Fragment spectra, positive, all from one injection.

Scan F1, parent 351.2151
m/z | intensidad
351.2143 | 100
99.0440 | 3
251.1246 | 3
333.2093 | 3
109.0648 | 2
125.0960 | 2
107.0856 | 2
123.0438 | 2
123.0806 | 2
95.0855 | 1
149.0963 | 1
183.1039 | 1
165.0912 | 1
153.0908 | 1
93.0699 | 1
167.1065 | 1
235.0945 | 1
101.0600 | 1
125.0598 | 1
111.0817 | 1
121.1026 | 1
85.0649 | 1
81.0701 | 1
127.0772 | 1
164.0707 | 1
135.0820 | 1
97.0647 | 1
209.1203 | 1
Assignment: Composition C20H31O5+; not identified further. A better scan would help confirm this. Observed at 184 s.

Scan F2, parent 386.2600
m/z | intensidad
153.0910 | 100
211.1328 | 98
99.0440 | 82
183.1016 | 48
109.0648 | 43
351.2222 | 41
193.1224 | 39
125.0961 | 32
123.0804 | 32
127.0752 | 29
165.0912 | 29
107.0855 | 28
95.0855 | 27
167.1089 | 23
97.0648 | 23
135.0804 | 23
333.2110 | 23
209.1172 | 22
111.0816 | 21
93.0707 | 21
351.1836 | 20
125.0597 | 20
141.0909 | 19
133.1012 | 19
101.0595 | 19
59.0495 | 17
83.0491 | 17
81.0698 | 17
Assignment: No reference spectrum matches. Formula: undetermined. Losses from the precursor: H2O + NH3 to 351.2222. By mass alone: 107.0855 C8H11+, 95.0855 C7H11+, 93.0707 C7H9+. Observed at 191 s.

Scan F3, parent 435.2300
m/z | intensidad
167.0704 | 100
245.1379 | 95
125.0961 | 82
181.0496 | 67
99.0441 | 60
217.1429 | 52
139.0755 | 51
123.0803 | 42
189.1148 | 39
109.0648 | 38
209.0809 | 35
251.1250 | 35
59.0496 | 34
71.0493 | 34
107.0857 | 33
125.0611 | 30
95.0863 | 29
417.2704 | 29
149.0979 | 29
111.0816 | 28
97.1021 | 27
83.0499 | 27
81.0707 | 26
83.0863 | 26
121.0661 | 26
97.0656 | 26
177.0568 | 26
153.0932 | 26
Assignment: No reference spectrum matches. Formula: undetermined. By mass alone: 107.0857 C8H11+, 95.0863 C7H11+, 59.0496 C3H7O+. Observed at 187 s.

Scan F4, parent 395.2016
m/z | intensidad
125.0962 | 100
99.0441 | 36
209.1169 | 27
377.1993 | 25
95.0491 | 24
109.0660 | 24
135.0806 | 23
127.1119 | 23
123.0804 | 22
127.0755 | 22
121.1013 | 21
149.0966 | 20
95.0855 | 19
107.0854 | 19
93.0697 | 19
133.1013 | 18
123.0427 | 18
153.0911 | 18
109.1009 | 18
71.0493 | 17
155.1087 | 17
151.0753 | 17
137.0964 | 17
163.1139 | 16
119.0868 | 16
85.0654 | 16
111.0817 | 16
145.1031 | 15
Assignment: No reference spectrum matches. Formula: undetermined. By mass alone: 149.0966 C10H13O+, 107.0854 C8H11+, 95.0855 C7H11+. Observed at 184 s.

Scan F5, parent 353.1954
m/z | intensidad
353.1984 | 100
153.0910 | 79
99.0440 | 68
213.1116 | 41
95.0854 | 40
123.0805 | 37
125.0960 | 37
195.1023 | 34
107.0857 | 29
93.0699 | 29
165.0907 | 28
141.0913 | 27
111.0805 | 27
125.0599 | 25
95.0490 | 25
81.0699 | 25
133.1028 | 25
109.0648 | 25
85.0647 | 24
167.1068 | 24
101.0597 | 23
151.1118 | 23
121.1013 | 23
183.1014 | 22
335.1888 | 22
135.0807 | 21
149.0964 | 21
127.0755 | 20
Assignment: Assigned ions: 153.0910 C9H13O2+, 99.0440 C5H7O2+. Ion C19H29O6+, likely [M+H]+ of C19H28O6; structure open. Observed at 196 s.

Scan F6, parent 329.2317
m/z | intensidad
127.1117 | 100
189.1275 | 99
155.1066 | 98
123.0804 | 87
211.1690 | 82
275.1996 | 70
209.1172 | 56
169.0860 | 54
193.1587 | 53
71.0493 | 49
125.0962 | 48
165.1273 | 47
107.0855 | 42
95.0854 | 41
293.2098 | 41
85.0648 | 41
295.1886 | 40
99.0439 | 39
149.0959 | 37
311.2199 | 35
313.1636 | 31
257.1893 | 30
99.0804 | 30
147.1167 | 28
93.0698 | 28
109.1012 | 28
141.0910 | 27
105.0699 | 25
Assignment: Ion C18H33O5+, likely [M+H]+ of C18H32O5; structure open. Observed at 196 s.

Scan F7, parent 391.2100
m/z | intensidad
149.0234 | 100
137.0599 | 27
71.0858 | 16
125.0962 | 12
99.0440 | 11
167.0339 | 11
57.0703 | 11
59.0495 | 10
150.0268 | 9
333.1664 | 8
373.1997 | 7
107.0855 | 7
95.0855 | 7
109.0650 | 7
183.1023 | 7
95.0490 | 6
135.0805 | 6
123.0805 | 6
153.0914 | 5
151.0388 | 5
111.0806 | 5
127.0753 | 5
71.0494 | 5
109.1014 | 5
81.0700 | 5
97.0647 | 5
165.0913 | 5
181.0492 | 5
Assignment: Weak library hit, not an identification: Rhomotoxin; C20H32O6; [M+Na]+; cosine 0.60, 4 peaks. Formula: undetermined. By mass alone: 71.0858 C5H11+, 59.0495 C3H7O+, 57.0703 C4H9+. Observed at 185 s.

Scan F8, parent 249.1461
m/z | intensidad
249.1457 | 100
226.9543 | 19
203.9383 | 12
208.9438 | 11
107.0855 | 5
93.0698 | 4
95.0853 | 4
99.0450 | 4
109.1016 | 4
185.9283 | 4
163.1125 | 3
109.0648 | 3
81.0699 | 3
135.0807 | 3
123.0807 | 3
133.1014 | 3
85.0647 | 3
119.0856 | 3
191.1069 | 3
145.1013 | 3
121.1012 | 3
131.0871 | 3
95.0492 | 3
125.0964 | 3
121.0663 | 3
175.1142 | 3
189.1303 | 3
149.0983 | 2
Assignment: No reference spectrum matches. Formula: undetermined. By mass alone: 107.0855 C8H11+, 95.0853 C7H11+, 93.0698 C7H9+. Observed at 188 s.

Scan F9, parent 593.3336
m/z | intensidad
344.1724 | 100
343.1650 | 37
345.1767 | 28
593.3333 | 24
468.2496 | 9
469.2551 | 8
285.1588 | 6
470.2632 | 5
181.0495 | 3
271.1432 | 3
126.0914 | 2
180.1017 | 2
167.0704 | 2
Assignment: Ion C33H45N4O6+, likely [M+H]+ of C33H44N4O6; structure open. Observed at 188 s.
Ranked candidates for C33H44N4O6 [M+H]+: CCC1=C(C)C(Cc2[nH]c(C=C3N=C(CC4NC(=O)C(C)C4CC)C(C)=C3CCC(=O)O)c(CCC(=O)O)c2C)NC1=O (in silico), p=16%; not listed, p=84%

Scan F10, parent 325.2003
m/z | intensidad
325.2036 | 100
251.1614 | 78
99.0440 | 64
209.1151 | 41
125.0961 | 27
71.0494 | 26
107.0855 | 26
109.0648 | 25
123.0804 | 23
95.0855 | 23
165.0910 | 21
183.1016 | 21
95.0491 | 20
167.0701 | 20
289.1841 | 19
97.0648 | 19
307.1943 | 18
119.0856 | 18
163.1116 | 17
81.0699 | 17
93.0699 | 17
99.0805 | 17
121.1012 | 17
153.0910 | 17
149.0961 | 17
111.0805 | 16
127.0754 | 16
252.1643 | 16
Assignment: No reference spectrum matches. Formula: undetermined. By mass alone: 119.0856 C9H11+, 107.0855 C8H11+, 95.0855 C7H11+. Observed at 185 s.

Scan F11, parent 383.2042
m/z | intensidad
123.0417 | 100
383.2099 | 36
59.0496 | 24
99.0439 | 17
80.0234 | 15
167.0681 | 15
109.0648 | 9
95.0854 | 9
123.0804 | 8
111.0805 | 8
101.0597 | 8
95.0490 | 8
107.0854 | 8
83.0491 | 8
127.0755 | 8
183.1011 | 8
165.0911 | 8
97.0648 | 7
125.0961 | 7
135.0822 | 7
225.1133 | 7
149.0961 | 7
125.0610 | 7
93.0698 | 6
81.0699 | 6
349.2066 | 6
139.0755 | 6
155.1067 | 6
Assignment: Ion C18H32NaO7+, likely [M+Na]+ of C18H32O7; structure open. This ion alone may not settle the call. Observed at 194 s.

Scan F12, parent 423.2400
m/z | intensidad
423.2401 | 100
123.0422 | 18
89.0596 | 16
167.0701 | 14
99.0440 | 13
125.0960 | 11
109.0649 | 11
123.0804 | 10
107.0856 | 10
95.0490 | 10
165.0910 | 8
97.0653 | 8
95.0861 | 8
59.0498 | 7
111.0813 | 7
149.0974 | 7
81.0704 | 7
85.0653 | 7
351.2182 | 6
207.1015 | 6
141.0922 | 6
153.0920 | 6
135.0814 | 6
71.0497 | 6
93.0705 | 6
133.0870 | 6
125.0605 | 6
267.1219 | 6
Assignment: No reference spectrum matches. Formula: undetermined. By mass alone: 107.0856 C8H11+, 97.0653 C6H9O+, 89.0596 C4H9O2+. Commonly read as 89.0596 (polyethylene glycol unit), though other structures fit. Observed at 192 s.

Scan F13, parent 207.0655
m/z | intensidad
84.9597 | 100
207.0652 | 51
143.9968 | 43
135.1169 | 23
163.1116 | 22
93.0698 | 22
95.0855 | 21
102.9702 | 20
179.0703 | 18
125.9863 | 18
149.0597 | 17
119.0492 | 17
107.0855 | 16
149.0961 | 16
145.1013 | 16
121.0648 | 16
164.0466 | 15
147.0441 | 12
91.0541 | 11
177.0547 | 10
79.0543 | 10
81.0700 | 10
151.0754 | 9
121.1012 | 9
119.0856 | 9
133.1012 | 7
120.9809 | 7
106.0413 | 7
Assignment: Tentative composition C11H11O4+. Some main peaks are unassigned, so the spectrum may be mixed. Observed at 193 s.

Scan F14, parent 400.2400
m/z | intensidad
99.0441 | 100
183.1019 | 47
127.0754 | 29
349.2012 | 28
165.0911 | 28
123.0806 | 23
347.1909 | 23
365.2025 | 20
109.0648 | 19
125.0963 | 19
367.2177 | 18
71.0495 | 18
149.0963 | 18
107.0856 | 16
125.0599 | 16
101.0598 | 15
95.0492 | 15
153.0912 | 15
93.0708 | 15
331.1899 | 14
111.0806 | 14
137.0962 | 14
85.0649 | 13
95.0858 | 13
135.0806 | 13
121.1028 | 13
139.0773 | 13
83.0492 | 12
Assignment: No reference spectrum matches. Formula: undetermined. Losses from the precursor: H2O + NH3 to 365.2025. By mass alone: 107.0856 C8H11+, 95.0858 C7H11+, 93.0708 C7H9+. Observed at 185 s.

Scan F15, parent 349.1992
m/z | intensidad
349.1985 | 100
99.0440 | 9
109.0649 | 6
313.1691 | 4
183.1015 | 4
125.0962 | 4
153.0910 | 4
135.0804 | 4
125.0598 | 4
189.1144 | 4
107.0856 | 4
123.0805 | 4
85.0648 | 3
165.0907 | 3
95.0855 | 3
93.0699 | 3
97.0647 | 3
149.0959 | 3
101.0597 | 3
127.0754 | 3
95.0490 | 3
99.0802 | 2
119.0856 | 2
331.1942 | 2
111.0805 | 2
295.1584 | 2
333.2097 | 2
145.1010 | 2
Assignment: Composition C20H29O5+; not identified further. A better scan would help confirm this. Observed at 189 s.

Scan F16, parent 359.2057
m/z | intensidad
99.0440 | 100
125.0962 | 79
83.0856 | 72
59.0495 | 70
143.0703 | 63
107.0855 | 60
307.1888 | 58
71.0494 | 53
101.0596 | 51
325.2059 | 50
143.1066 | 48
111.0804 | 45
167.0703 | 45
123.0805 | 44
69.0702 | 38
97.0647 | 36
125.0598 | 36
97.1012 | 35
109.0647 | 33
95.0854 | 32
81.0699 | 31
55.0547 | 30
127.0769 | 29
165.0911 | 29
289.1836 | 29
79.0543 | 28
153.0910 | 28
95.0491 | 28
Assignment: Fragment formulas: 99.0440 C5H7O2+, 83.0856 C6H11+. Ion C18H31O7+, likely [M+H]+ of C18H30O7; structure open. Observed at 194 s.

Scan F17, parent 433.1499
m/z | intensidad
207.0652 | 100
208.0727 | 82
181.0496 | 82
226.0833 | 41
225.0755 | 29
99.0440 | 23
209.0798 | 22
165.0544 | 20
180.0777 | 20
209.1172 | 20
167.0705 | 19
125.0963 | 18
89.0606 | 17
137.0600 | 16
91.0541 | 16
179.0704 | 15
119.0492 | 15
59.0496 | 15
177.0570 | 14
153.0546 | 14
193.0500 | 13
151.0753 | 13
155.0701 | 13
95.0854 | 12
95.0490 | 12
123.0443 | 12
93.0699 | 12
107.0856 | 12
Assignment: Ion C22H25O9+, likely [M+H]+ of C22H24O9; structure open. Observed at 195 s.
Ranked candidates for C22H24O9 [M+H]+: COc1cc(C(C)=O)ccc1OC(CO)C(=O)c1cc(OC)c(OC(C)=O)c(OC)c1, p=12%; COc1cc(C(=O)C(CO)Oc2c(OC)cc(C=CC=O)cc2OC)cc(OC)c1O (in silico), p=11%; not listed, p=77%

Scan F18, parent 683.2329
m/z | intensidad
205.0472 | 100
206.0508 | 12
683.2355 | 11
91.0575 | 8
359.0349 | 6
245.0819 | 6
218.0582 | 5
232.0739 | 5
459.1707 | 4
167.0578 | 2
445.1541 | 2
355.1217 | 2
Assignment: Ion C33H40NaO14+, likely [M+Na]+ of C33H40O14; structure open. This ion alone may not settle the call. Observed at 190 s.

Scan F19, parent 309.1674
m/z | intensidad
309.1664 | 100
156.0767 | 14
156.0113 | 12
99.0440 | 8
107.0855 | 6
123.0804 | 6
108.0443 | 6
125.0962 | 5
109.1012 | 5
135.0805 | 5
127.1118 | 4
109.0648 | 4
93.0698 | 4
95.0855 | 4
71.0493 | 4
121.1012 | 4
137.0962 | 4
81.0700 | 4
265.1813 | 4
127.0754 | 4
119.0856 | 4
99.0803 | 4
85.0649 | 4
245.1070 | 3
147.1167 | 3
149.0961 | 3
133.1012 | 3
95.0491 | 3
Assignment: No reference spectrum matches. Formula: undetermined. By mass alone: 109.1012 C8H13+, 107.0855 C8H11+, 93.0698 C7H9+. Observed at 186 s.

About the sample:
Source: Homo sapiens
Instrument: Q Exactive
Preparation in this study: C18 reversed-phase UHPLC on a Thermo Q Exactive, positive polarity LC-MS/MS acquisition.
Material: feces
Method: C18 RP-UHPLC, positive mode, Q Exactive
Dataset: ONR HumanStudy
Repository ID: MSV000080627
